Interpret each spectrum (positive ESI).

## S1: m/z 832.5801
Major, over 30%: 146.9818 [C2H5NaO4P+] 649.5172. Moderate, 10 to 30%: 627.5347 773.5095 [C43H75NaO8P+ (C3H9N lost)]. Minor, up to 10%: 341.3049 [C21H41O3+] 489.2379 [C25H39NaO6P+] 832.5840 [C46H84NNaO8P+ (precursor)].
ID: A weak lead: PC 38:4, C46H84NO8P, [M+Na]+. Estimated probability 0.50. Retention time: 20.7 min.

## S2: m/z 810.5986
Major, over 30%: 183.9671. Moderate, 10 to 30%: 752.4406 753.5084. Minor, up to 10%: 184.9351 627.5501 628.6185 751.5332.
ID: Best ion formula, uncertain: C46H85NO8P+. Much of the strong signal is not assigned to this ion. Retention time: 20.9 min.

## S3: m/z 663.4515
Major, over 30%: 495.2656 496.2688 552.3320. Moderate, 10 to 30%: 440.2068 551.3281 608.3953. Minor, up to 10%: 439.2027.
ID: Likely Tris(2,4-di-tert-butylphenyl)phosphate, CC(C)(C)c1ccc(OP(=O)(Oc2ccc(C(C)(C)C)cc2C(C)(C)C)Oc2ccc(C(C)(C)C)cc2C(C)(C)C)c(C(C)(C)C)c1 (C42H63O4P, [M+H]+). Retention time: 21.0 min.

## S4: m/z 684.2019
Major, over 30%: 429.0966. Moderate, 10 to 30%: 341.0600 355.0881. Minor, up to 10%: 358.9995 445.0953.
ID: Likely siloxane background ion. A better scan would help confirm this. Estimated probability 0.93. Retention time: 21.5 min.

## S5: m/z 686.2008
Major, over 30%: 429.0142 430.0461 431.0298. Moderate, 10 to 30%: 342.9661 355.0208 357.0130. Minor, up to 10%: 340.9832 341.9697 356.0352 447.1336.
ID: Likely siloxane background ion. A better scan would help confirm this. Estimated probability 0.93. Retention time: 21.5 min.

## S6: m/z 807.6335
Major, over 30%: 624.5696 748.5627 [C42H80NNaO6P+ (C3H9N lost)]. Moderate, 10 to 30%: 146.9819 [C2H5NaO4P+]. Minor, up to 10%: 504.3455 807.6362 [C45H89N2NaO6P+ (precursor)].
ID: A weak lead: SM 40:2;O2, C45H89N2O6P, [M+Na]+. Estimated probability 0.51. Retention time: 22.0 min.

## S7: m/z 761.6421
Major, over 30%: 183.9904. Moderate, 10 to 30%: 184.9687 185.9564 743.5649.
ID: Best ion formula, uncertain: C43H88N2O6P+. The selected precursor is its M+2 isotope peak. Retention time: 22.0 min.

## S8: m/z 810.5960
Major, over 30%: 146.9818 [C2H5NaO4P+] 605.5508 [C39H73O4+] 627.5321. Moderate, 10 to 30%: 184.0733 751.5247 [C41H77NaO8P+ (C3H9N lost)]. Minor, up to 10%: 467.2535 [C23H41NaO6P+] 810.5977 [C44H86NNaO8P+ (precursor)].
ID: Ion formula C44H86NNaO8P+; adduct and structure open. A better scan would help confirm this. Estimated probability 0.90. Retention time: 22.1 min.

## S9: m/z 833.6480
Major, over 30%: 650.5844. Moderate, 10 to 30%: 146.9818 [C2H5NaO4P+] 774.5778 [C44H82NNaO6P+ (C3H9N lost)].
ID: Likely the lipid SM 42:3;O2 (C47H91N2O6P, [M+Na]+). Estimated probability 0.83. Retention time: 22.3 min.

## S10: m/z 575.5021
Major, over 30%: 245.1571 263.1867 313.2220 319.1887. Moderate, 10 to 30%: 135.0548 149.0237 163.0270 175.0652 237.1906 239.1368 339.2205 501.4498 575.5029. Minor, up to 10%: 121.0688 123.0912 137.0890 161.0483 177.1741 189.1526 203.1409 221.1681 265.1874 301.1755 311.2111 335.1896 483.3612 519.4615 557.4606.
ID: Best ion formula, uncertain: C37H67O4+. A better scan would help confirm this. Much of the strong signal is not assigned to this ion. Retention time: 22.3 min.

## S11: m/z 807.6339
Major, over 30%: 624.5691 748.5621 [C42H80NNaO6P+ (C3H9N lost)]. Moderate, 10 to 30%: 146.9818 [C2H5NaO4P+].
ID: A weak lead: SM 40:2;O2, C45H89N2O6P, [M+Na]+. Estimated probability 0.51. Retention time: 22.3 min.

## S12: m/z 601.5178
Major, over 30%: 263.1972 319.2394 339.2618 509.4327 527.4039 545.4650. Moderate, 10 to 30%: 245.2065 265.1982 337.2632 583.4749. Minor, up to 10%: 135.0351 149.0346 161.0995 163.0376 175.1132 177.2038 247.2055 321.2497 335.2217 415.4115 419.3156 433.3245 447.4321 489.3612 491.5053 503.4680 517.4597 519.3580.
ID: Best ion formula, uncertain: C39H69O4+. A better scan would help confirm this. Much of the strong signal is not assigned to this ion. Retention time: 22.4 min.

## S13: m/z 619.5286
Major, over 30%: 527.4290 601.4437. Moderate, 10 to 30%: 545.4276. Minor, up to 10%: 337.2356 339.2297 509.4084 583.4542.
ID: Ion formula C39H71O5+; adduct and structure open. A better scan would help confirm this. Much of the strong signal is not assigned to this ion. Retention time: 22.4 min.

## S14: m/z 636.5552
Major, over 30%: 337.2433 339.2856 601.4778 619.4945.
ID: Best ion formula, uncertain: C39H74NO5+. A better scan would help confirm this. Much of the strong signal is not assigned to this ion. Retention time: 22.5 min.

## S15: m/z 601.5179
Major, over 30%: 601.5192 [C39H69O4+ (precursor)]. Moderate, 10 to 30%: 95.0853 [C7H11+] 109.1010 [C8H13+] 121.1011 [C9H13+] 123.1168 [C9H15+] 135.1169 [C10H15+] 263.2369 [C18H31O+] 527.4824 [C36H63O2+ (C3H6O2 lost)] 545.4935 [C36H65O3+ (C3H4O lost)]. Minor, up to 10%: 93.0696 [C7H9+] 97.1010 [C7H13+] 107.0853 [C8H11+] 111.1167 [C8H15+] 119.0854 [C9H11+] 133.1013 [C10H13+] 137.1324 [C10H17+] 147.1166 [C11H15+] 149.1324 [C11H17+] 151.1481 [C11H19+] 161.1326 [C12H17+] 163.1480 [C12H19+] 165.1635 [C12H21+] 175.1482 [C13H19+] 177.1635 [C13H21+] 245.2265 [C18H29+] 247.2426 [C18H31+] 265.2527 [C18H33O+] 509.4718 [C36H61O+ (C3H8O3 lost)].
ID: Ion C39H69O4+, likely [M+H-H2O]+ of C39H70O5; structure open. Estimated probability 0.85. Retention time: 22.5 min.

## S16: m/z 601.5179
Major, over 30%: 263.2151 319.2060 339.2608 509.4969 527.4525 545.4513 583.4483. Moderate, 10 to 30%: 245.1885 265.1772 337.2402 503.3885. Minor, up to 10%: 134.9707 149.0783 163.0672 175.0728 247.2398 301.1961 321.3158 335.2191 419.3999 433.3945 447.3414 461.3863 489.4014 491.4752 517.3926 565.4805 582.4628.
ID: Best ion formula, uncertain: C39H69O4+. A better scan would help confirm this. Retention time: 22.5 min.

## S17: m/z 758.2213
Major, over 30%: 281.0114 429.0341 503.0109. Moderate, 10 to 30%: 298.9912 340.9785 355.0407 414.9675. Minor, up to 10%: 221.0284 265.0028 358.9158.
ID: Likely siloxane background ion. A better scan would help confirm this. Estimated probability 0.93. Retention time: 22.6 min.

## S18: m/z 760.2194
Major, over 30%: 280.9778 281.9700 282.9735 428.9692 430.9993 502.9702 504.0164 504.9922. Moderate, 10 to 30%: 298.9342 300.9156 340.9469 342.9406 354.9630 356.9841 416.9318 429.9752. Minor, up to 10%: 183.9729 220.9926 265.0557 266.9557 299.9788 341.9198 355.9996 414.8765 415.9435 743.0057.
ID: Likely siloxane background ion. A better scan would help confirm this. Estimated probability 0.93. Retention time: 22.6 min.

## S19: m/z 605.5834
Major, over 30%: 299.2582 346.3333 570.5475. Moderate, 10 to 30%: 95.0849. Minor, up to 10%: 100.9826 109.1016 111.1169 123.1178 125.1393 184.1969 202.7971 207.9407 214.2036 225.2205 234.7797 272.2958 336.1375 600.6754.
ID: Losses from the precursor: H2O + NH3 to 570.5475. Low-mass fragments fit 111.1169 C8H15+, 109.1016 C8H13+, 95.0849 C7H11+. No confident formula. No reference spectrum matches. Retention time: 22.6 min.

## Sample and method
Species: Homo sapiens
MS platform: LTQ Velos ETD
Run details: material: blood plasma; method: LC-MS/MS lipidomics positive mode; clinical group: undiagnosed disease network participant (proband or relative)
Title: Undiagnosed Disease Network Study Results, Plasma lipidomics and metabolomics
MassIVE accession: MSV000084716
